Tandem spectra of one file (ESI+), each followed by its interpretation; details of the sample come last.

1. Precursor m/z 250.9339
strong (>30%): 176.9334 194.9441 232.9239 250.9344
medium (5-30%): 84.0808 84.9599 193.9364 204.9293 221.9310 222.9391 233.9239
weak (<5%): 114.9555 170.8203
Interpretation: Reads as inorganic or metal-containing ion. Observed at 13 s.

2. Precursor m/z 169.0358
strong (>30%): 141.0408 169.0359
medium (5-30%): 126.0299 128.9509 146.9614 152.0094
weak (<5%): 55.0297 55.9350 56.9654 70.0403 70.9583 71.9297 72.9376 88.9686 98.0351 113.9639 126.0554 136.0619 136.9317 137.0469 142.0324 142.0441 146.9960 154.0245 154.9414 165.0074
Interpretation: [M+H]+ of C5H4N4O3, probably Uric acid, O=c1[nH]c(=O)c2[nH]c(O)nc2[nH]1. Likely class: Imidazopyrimidines. Observed at 20 s.
Possible structures for C5H4N4O3 [M+H]+ (probability): Uric acid, O=c1[nH]c(=O)c2[nH]c(O)nc2[nH]1 0.87 | 2,4-dihydro-1H-pyrazolo[4,3-d]pyrimidine-3,5,7-trione, O=c1[nH]c(=O)c2[nH][nH]c(=O)c2[nH]1 0.03 | something else 0.10

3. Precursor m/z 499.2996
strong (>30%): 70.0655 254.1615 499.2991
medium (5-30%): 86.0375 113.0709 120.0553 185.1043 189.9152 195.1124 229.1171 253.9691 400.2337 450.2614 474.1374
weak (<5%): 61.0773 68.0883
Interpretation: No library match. Formula: undetermined. Fragments with one fitting formula: 120.0553 C6H6N3+, 113.0709 C5H9N2O+, 70.0655 C4H8N+. Commonly read as 70.0655 (proline immonium), though other structures fit. Observed at 137 s.

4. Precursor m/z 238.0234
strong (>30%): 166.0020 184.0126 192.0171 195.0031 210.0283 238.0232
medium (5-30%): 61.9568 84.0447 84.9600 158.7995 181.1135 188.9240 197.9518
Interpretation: Reads as metal adduct ion. Observed at 20 s.

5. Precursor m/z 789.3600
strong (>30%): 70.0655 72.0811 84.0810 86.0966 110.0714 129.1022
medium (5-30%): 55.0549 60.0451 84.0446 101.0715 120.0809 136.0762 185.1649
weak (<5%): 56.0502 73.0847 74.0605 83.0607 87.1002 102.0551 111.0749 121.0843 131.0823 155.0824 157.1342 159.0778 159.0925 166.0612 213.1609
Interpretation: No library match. Formula: undetermined. Fragments with one fitting formula: 110.0714 C5H8N3+, 86.0966 C5H12N+, 70.0655 C4H8N+. Commonly read as 110.0714 (histidine immonium), 86.0966 (leucine or isoleucine immonium), 70.0655 (proline immonium), though other structures fit. Observed at 265 s.

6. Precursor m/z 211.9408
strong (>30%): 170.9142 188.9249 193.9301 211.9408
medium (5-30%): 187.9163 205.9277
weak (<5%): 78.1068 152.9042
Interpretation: Reads as inorganic or metal-containing ion. Observed at 42 s.

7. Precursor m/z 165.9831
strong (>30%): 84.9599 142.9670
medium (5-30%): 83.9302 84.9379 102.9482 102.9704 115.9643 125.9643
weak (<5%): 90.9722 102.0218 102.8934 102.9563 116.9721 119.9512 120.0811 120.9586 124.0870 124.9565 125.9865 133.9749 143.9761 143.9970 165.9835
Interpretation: Reads as inorganic or metal-containing ion. Observed at 220 s.

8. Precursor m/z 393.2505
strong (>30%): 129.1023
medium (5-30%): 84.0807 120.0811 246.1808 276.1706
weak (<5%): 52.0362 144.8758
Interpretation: Likely Phe-Lys-Val, CC(C)C(NC(=O)C(CCCCN)NC(=O)C(N)Cc1ccccc1)C(=O)O or a close isomer (C20H32N4O4, [M+H]+). Likely class: Polypeptides. Observed at 140 s.
Possible structures for C20H32N4O4 [M+H]+ (probability): Phe-Lys-Val, CC(C)C(NC(=O)C(CCCCN)NC(=O)C(N)Cc1ccccc1)C(=O)O 0.71 | something else 0.29

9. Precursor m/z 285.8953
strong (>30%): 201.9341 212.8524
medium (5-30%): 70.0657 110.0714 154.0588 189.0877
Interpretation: Reads as inorganic or metal-containing ion. Observed at 15 s.

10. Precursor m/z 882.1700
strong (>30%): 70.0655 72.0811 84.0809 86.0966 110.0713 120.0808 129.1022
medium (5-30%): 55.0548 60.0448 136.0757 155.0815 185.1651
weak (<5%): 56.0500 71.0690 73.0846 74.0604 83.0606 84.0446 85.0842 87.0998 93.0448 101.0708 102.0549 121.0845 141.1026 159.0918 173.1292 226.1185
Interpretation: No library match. Formula: undetermined. Fragments with one fitting formula: 110.0713 C5H8N3+, 86.0966 C5H12N+, 70.0655 C4H8N+. Commonly read as 110.0713 (histidine immonium), 86.0966 (leucine or isoleucine immonium), 70.0655 (proline immonium), though other structures fit. Observed at 263 s.

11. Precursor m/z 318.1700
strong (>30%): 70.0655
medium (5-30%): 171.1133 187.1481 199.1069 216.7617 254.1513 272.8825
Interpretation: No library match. Tentative formulas, best first: C18H24NO4+ (score 0.61, explains 56%). Fragments with one fitting formula: 70.0655 C4H8N+. Commonly read as 70.0655 (proline immonium), though other structures fit. Observed at 231 s.

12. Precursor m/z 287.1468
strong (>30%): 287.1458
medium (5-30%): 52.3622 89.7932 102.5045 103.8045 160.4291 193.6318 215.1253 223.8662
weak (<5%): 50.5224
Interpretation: The ion is C12H24NaO6+. Another ion of the same compound would help confirm this. Observed at 179 s.

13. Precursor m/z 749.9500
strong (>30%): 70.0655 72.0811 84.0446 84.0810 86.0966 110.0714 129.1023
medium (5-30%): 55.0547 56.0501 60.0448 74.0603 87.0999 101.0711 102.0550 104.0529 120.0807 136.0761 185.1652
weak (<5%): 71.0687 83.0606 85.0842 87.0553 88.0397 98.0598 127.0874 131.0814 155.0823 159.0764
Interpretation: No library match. Formula: undetermined. Fragments with one fitting formula: 86.0966 C5H12N+, 84.0810 C5H10N+, 84.0446 C4H6NO+. Commonly read as 86.0966 (leucine or isoleucine immonium), 84.0810 (lysine or pipecolate immonium), 84.0446 (glutamate or glutamine fragment), though other structures fit. Observed at 265 s.

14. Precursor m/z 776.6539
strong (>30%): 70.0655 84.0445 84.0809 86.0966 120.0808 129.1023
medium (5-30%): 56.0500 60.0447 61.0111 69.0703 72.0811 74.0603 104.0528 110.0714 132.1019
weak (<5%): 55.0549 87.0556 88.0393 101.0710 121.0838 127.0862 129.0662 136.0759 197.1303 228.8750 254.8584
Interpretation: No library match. Formula: undetermined. Fragments with one fitting formula: 120.0808 C8H10N+, 86.0966 C5H12N+, 84.0445 C4H6NO+. Commonly read as 120.0808 (phenylalanine immonium), 86.0966 (leucine or isoleucine immonium), 84.0445 (glutamate or glutamine fragment), though other structures fit. Observed at 244 s.

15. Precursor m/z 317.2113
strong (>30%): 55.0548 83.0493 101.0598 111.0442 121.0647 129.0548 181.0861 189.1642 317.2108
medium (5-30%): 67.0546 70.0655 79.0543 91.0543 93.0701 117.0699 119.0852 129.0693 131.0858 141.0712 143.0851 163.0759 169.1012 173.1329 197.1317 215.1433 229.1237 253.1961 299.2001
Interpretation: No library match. Formula: undetermined. Losses from the precursor: H2O to 299.2001, CH2O2 + H2O to 253.1961. Fragments with one fitting formula: 121.0647 C8H9O+, 111.0442 C6H7O2+, 101.0598 C5H9O2+. Observed at 233 s.

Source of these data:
Source: Mus musculus
Mass spectrometer: Q Exactive
Sample: material: bladder; sex: female; method: C18 reverse phase, positive ESI, Q Exactive; extract: methanol-water (1:1)
Dataset: ABX 3D Mouse Plates 17-21
Tags: Antibiotics, mouse models
MassIVE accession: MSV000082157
